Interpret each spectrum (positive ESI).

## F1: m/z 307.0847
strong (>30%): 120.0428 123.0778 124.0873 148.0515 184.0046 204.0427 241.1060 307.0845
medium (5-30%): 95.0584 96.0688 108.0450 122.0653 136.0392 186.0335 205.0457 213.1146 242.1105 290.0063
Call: [M+H]+ of C13H14N4O3S, probably Cc1cc(C)nc(NS(=O)(=O)c2ccc(NC=O)cc2)n1. Class: Benzene and substituted derivatives. Estimated probability 0.71. tR 153 s.
Peaks:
  m/z 108.0450 C6H6NO+
  m/z 120.0428 C5H4N4+•
  m/z 124.0873 C6H10N3+ from *Nc1nc(C)cc(C)n1
  m/z 136.0392 C7H6NO2+
  m/z 148.0515 C7H6N3O+
  m/z 184.0046 C5H4N4O2S+•
  m/z 186.0335 C6H8N3O2S+ from *S(=O)(=O)Nc1nc(C)cc(C)n1
  m/z 213.1146 C12H13N4+ loss of CH2O3S
  m/z 307.0845 precursor
Chance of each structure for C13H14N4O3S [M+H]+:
  0.71 Cc1cc(C)nc(NS(=O)(=O)c2ccc(NC=O)cc2)n1
  0.29 other

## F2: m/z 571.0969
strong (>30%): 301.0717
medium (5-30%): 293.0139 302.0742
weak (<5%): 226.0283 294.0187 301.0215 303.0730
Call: Candidate ion formulas, none certain: C29H19N2O11+ (100% of fragment height). tR 154 s.

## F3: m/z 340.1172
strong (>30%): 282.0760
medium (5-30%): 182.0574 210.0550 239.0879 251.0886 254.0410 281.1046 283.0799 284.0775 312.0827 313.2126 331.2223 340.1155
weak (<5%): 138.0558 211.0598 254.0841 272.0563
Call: Candidate ion formulas, none certain: C19H18NO5+ (49% of fragment height). If C19H18NO5+: fragment formulas: 282.0760 C16H12NO4+, 272.0563 C14H10NO5+, 210.0550 C13H8NO2+, 138.0558 C7H8NO2+. tR 187 s.

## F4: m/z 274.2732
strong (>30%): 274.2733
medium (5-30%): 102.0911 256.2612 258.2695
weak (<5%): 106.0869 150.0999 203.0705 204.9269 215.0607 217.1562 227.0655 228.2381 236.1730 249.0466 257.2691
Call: The ion is C16H36NO2+. tR 296 s.

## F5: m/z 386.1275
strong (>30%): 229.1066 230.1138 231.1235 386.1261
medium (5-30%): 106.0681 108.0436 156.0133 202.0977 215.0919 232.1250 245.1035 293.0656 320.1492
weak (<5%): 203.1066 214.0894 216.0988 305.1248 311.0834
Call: C18H20N5O3S+; most likely C18H19N5O3S as [M+H]+. No structure assigned. Estimated probability 0.97. tR 299 s.
Peaks:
  m/z 106.0681 C4H12NS+
  m/z 202.0977 C11H12N3O+
  m/z 203.1066 C13H15O2+
  m/z 214.0894 C10H16NO2S+
  m/z 215.0919 C11H11N4O+
  m/z 230.1138 C15H18S+•
  m/z 231.1235 C12H15N4O+
  m/z 245.1035 C12H13N4O2+
  m/z 386.1261 precursor
Chance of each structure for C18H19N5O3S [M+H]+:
  0.10 COc1cc(NS(=O)(=O)c2ccc(N)cc2)nc(N(C)c2ccccc2)n1 (in silico)
  0.90 other

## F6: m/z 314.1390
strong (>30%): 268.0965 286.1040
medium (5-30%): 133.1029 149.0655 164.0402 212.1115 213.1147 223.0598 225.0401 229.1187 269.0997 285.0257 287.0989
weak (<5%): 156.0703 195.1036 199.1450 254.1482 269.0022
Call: [M+H]+ of C18H19NO4, probably Coumarin 314, CCOC(=O)c1cc2cc3c4c(c2oc1=O)CCCN4CCC3. Class: Coumarins and derivatives. A better scan would help confirm this. Estimated probability 0.89. tR 342 s.
Peaks:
  m/z 268.0965 C16H14NO3+ loss of C2H6O
Chance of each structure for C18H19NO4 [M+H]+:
  0.89 Coumarin 314, CCOC(=O)c1cc2cc3c4c(c2oc1=O)CCCN4CCC3
  0.11 other

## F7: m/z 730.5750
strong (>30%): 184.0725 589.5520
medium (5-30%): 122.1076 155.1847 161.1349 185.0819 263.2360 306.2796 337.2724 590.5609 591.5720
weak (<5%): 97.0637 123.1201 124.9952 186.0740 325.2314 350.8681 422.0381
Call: Tentative composition C41H81NO7P+. A better scan would help confirm this. Estimated probability 0.80. tR 367 s.
Peaks:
  m/z 184.0725 C9H12O4+•
  m/z 185.0819 C9H13O4+
  m/z 263.2360 C18H31O+
  m/z 306.2796 C20H36NO+
  m/z 591.5720 C39H75O3+

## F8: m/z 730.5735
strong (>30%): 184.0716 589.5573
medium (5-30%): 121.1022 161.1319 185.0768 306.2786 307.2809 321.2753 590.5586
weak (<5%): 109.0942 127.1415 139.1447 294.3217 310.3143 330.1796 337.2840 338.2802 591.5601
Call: Tentative composition C41H81NO7P+. A better scan would help confirm this. tR 370 s.

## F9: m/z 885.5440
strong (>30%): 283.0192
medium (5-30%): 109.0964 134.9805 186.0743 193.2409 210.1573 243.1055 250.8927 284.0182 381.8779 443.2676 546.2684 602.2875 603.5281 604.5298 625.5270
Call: C45H83NaO13P+; most likely C45H83O13P as [M+Na]+. No structure assigned. Class: Glycerophospholipids. Estimated probability 0.82. tR 384 s.
Peaks:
  m/z 283.0192 C6H13NaO9P+
  m/z 443.2676 C25H41NaO3P+
  m/z 625.5270 C36H75NaO4P+

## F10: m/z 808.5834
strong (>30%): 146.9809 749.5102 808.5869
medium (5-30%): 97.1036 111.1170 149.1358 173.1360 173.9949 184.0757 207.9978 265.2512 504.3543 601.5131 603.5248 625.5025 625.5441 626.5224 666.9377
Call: Tentative composition C46H83NO8P+. tR 388 s.

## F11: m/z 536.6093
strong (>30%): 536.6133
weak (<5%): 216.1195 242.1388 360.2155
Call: Tentative composition C37H78N+. A better scan would help confirm this. tR 394 s.

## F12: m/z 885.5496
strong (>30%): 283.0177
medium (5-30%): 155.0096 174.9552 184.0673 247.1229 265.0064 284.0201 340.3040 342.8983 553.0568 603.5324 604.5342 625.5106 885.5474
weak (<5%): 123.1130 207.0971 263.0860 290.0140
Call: Tentative composition C45H83NaO13P+. A better scan would help confirm this. tR 397 s.

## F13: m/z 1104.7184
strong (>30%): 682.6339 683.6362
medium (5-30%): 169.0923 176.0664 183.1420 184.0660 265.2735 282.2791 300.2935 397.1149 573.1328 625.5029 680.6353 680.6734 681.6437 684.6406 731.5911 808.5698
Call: Tentative composition C54H107NO19P+. Estimated probability 0.58. tR 398 s.
Peaks:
  m/z 282.2791 C18H36NO+
  m/z 625.5029 C37H69O7+
  m/z 681.6437 C43H85O5+
  m/z 682.6339 C42H84NO5+
  m/z 808.5698 C42H83NO11P+
Chance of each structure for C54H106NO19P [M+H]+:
  0.20 MIPC-D (C24), CCCCCCCCCCCCCCCCCCCCCC(O)C(O)C(=O)NC(COP(=O)(O)OC1C(O)C(O)C(O)C(O)C1OC1OC(CO)C(O)C(O)C1O)C(O)C(O)CCCCCCCCCCCCCC
  0.80 other

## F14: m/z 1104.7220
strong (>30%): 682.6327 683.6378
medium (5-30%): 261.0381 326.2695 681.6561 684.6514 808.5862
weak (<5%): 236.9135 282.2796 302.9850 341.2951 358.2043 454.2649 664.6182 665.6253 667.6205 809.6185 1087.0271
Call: [M+H]+ of C54H106NO19P; a weak lead is MIPC-D (C24), CCCCCCCCCCCCCCCCCCCCCC(O)C(O)C(=O)NC(COP(=O)(O)OC1C(O)C(O)C(O)C(O)C1OC1OC(CO)C(O)C(O)C1O)C(O)C(O)CCCCCCCCCCCCCC or something close to it. Estimated probability 0.52. tR 408 s.
Peaks:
  m/z 261.0381 C6H14O9P+
  m/z 282.2796 C18H36NO+
  m/z 326.2695 C19H36NO3+
  m/z 682.6327 C42H84NO5+
  m/z 684.6514 C42H86NO5+
Chance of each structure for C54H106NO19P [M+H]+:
  0.16 MIPC-D (C24), CCCCCCCCCCCCCCCCCCCCCC(O)C(O)C(=O)NC(COP(=O)(O)OC1C(O)C(O)C(O)C(O)C1OC1OC(CO)C(O)C(O)C1O)C(O)C(O)CCCCCCCCCCCCCC
  0.84 other

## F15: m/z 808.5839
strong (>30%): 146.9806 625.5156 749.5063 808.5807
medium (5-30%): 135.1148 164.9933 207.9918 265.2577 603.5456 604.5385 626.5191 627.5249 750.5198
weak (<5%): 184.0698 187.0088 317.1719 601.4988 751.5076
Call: The ion is C44H84NNaO8P+. tR 409 s.

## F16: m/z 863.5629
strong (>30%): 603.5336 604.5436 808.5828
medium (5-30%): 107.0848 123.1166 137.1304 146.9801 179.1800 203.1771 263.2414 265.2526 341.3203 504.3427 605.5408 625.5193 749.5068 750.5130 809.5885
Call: C45H84O13P+; most likely C45H83O13P as [M+H]+. No structure assigned. Class: Glycerophospholipids. Estimated probability 0.75. tR 416 s.
Peaks:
  m/z 107.0848 C8H11+
  m/z 123.1166 C9H15+
  m/z 179.1800 C13H23+
  m/z 265.2526 C18H33O+
  m/z 341.3203 C25H41+
  m/z 603.5336 C39H71O4+
  m/z 604.5436 C39H72O4+•
  m/z 625.5193 C34H74O7P+

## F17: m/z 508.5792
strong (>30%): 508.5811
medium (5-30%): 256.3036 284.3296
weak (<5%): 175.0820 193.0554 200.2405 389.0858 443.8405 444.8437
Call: Tentative composition C35H74N+. A better scan would help confirm this. tR 419 s.

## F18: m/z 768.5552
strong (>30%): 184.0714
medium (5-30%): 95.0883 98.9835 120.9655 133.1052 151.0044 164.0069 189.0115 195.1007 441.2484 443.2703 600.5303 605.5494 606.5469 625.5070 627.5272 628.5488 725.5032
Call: The ion is C43H79NO8P+. tR 421 s.

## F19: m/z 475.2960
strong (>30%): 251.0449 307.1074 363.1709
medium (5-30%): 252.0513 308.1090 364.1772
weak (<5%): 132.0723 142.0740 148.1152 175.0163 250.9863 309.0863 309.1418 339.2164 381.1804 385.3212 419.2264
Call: Tentative composition C28H44O4P+. A better scan would help confirm this. tR 424 s.

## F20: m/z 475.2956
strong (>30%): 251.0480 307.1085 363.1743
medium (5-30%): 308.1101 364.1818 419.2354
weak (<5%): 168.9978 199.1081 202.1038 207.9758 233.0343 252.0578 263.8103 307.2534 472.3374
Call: C28H44O4P+; most likely C28H43O4P as [M+H]+. No structure assigned. Class: Organic phosphoric acids and derivatives. Estimated probability 0.88. tR 426 s.
Peaks:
  m/z 251.0480 C12H12O4P+
  m/z 307.1085 C16H20O4P+
  m/z 363.1743 C20H28O4P+
  m/z 364.1818 C20H29O4P+•
  m/z 419.2354 C24H36O4P+ loss of C4H8
Chance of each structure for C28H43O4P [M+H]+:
  0.30 bis(2,4-ditert-butylphenyl) hydrogen phosphate, CC(C)(C)c1ccc(OP(=O)(O)Oc2ccc(C(C)(C)C)cc2C(C)(C)C)c(C(C)(C)C)c1
  0.07 bis(2,6-ditert-butylphenyl) hydrogen phosphate, CC(C)(C)c1cccc(C(C)(C)C)c1OP(=O)(O)Oc1c(C(C)(C)C)cccc1C(C)(C)C
  0.04 CC(C)(C)CC(C)(C)c1ccc(OP(=O)(O)Oc2ccc(C(C)(C)CC(C)(C)C)cc2)cc1
  0.03 bis(3,5-ditert-butylphenyl) hydrogen phosphate, CC(C)(C)c1cc(OP(=O)(O)Oc2cc(C(C)(C)C)cc(C(C)(C)C)c2)cc(C(C)(C)C)c1
  0.56 other

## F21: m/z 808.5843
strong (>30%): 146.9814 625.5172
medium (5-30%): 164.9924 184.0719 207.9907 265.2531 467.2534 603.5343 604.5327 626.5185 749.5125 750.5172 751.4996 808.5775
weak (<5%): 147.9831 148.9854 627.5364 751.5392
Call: The ion is C44H84NNaO8P+. Class: Glycerophospholipids. Estimated probability 0.95. tR 441 s.
Peaks:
  m/z 146.9814 C2H5NaO4P+
  m/z 164.9924 C2H7NaO5P+
  m/z 265.2531 C18H33O+
  m/z 467.2534 C23H41NaO6P+
  m/z 604.5327 C38H70NO4+
  m/z 749.5125 C41H75NaO8P+ loss of C3H9N
  m/z 750.5172 C41H76NaO8P+•
  m/z 808.5775 precursor

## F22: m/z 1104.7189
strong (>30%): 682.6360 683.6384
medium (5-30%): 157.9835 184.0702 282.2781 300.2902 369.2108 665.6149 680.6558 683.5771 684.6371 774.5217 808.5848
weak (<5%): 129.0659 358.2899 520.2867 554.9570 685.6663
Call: [M+H]+ of C54H106NO19P; a weak lead is MIPC-D (C24), CCCCCCCCCCCCCCCCCCCCCC(O)C(O)C(=O)NC(COP(=O)(O)OC1C(O)C(O)C(O)C(O)C1OC1OC(CO)C(O)C(O)C1O)C(O)C(O)CCCCCCCCCCCCCC or something close to it. Estimated probability 0.52. tR 444 s.
Peaks:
  m/z 282.2781 C18H36NO+
  m/z 300.2902 C18H38NO2+
  m/z 369.2108 C16H33O9+
  m/z 680.6558 C43H86NO4+
  m/z 682.6360 C42H84NO5+
  m/z 683.5771 C41H80O5P+
  m/z 774.5217 C37H76NO15+
Chance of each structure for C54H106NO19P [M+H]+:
  0.16 MIPC-D (C24), CCCCCCCCCCCCCCCCCCCCCC(O)C(O)C(=O)NC(COP(=O)(O)OC1C(O)C(O)C(O)C(O)C1OC1OC(CO)C(O)C(O)C1O)C(O)C(O)CCCCCCCCCCCCCC
  0.84 other

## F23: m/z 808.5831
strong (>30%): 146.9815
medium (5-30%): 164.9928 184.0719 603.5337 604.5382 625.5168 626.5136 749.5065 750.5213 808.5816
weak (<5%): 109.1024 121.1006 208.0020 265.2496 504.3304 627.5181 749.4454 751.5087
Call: The ion is C44H84NNaO8P+. Class: Glycerophospholipids. Estimated probability 0.95. tR 444 s.
Peaks:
  m/z 146.9815 C2H5NaO4P+
  m/z 164.9928 C2H7NaO5P+
  m/z 265.2496 C16H34NaO+
  m/z 749.5065 C41H75NaO8P+ loss of C3H9N
  m/z 808.5816 precursor

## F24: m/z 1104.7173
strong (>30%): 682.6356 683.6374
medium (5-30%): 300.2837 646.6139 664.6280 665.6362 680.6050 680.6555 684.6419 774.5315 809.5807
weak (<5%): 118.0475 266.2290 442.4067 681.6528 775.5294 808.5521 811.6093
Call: [M+H]+ of C54H106NO19P; a weak lead is MIPC-D (C24), CCCCCCCCCCCCCCCCCCCCCC(O)C(O)C(=O)NC(COP(=O)(O)OC1C(O)C(O)C(O)C(O)C1OC1OC(CO)C(O)C(O)C1O)C(O)C(O)CCCCCCCCCCCCCC or something close to it. Estimated probability 0.52. tR 445 s.
Peaks:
  m/z 646.6139 C42H80NO3+
  m/z 664.6280 C42H82NO4+
  m/z 680.6555 C43H86NO4+
  m/z 682.6356 C42H84NO5+
  m/z 808.5521 C38H83NO14P+
Chance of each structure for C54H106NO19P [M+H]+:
  0.16 MIPC-D (C24), CCCCCCCCCCCCCCCCCCCCCC(O)C(O)C(=O)NC(COP(=O)(O)OC1C(O)C(O)C(O)C(O)C1OC1OC(CO)C(O)C(O)C1O)C(O)C(O)CCCCCCCCCCCCCC
  0.84 other

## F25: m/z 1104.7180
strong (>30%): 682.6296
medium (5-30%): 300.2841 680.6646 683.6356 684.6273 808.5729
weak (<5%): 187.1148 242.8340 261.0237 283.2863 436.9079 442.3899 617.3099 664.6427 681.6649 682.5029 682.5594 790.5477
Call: [M+H]+ of C54H106NO19P; a weak lead is MIPC-D (C24), CCCCCCCCCCCCCCCCCCCCCC(O)C(O)C(=O)NC(COP(=O)(O)OC1C(O)C(O)C(O)C(O)C1OC1OC(CO)C(O)C(O)C1O)C(O)C(O)CCCCCCCCCCCCCC or something close to it. Estimated probability 0.51. tR 446 s.
Peaks:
  m/z 682.5594 C40H76NO7+
  m/z 682.6296 C42H85NO3P+
  m/z 808.5729 C42H83NO11P+
Chance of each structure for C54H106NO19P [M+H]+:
  0.15 MIPC-D (C24), CCCCCCCCCCCCCCCCCCCCCC(O)C(O)C(=O)NC(COP(=O)(O)OC1C(O)C(O)C(O)C(O)C1OC1OC(CO)C(O)C(O)C1O)C(O)C(O)CCCCCCCCCCCCCC
  0.85 other

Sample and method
Acquired on: maXis
Method: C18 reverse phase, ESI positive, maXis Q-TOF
Run type: standard
Dataset: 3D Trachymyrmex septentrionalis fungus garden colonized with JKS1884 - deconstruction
